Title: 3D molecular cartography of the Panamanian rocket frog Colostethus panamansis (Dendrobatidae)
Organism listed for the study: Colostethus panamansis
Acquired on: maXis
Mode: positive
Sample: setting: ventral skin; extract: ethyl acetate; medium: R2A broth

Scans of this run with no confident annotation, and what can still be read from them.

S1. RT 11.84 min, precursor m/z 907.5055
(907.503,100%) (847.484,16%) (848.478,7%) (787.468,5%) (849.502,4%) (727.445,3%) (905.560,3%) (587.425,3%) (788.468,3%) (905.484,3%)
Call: Losses from the precursor: C2H4O2 to 847.484, C6H12O6 to 727.445. No formula scored well. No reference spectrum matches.

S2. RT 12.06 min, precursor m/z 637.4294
(637.426,100%)[C34H62NaO9+ precursor] (635.411,76%) (575.390,44%) (577.402,41%)[C32H58NaO7+ loss of C2H4O2] (517.387,37%) (515.373,22%) (578.410,14%) (457.365,12%)[C28H50NaO3+ loss of C6H12O6] (455.350,12%)[C28H48NaO3+ loss of C6H14O6] (576.397,11%)
Call: Ion formula probably C34H62NaO9+.

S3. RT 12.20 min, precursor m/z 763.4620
(763.461,100%)[C40H68NaO12+ precursor] (703.437,28%)[C38H64NaO10+ loss of C2H4O2] (643.417,14%) (704.437,13%) (583.397,9%)[C34H56NaO6+ loss of C6H12O6] (705.459,8%) (645.440,7%) (761.503,7%) (644.419,7%) (449.299,5%)[C28H42NaO3+]
Call: Ion formula probably C40H68NaO12+.

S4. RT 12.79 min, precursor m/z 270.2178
(225.160,100%)[C12H21N2O2+ loss of C2H7N] (168.102,36%)[C9H14NO2+ loss of C5H14N2] (207.149,24%)[C12H19N2O+ loss of C2H9NO] (270.216,22%)[C14H28N3O2+ precursor] (226.145,17%) (167.121,12%) (169.091,10%) (224.130,8%) (140.103,7%) (98.057,5%)
Call: Ion formula probably C14H28N3O2+.

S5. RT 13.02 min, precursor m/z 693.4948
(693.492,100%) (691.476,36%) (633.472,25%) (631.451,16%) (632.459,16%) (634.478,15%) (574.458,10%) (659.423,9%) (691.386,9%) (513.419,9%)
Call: Losses from the precursor: C2H4O2 to 633.472. Ranked ion formulas (unconfirmed): C40H69O9+ (score 0.20, explains 81%). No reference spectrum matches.

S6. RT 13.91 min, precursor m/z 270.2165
(225.159,100%)[C12H21N2O2+ loss of C2H7N] (226.144,56%) (168.100,44%)[C9H14NO2+ loss of C5H14N2] (167.118,23%)[C9H15N2O+ loss of C5H13NO] (126.093,13%)[C7H12NO+ loss of C7H16N2O] (270.214,13%) (140.112,10%) (207.148,9%)[C12H19N2O+ loss of C2H9NO] (169.104,8%) (236.245,8%)
Call: Ion formula probably C14H28N3O2+.

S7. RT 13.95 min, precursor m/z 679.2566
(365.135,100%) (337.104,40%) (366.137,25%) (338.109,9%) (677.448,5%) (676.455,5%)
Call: Ranked ion formulas (unconfirmed): C33H43O15+ (score 0.32, explains 63%); C31H44NaO15+ (score 0.13, explains 66%); C40H39O10+ (score 0.12, explains 66%). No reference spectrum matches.

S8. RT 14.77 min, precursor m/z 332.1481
(149.059,100%)[C9H9O2+ loss of C9H13NO3] (105.035,34%)[C7H5O+] (150.063,12%) (106.040,4%)
Call: [M+NH4]+ of C18H18O5; probably Diethylene glycol dibenzoate, O=C(OCCOCCOC(=O)c1ccccc1)c1ccccc1 or a near isomer. Class: Benzene and substituted derivatives.
Ranked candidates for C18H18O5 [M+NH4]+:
  Diethylene glycol dibenzoate, O=C(OCCOCCOC(=O)c1ccccc1)c1ccccc1 0.48
  none of these 0.52
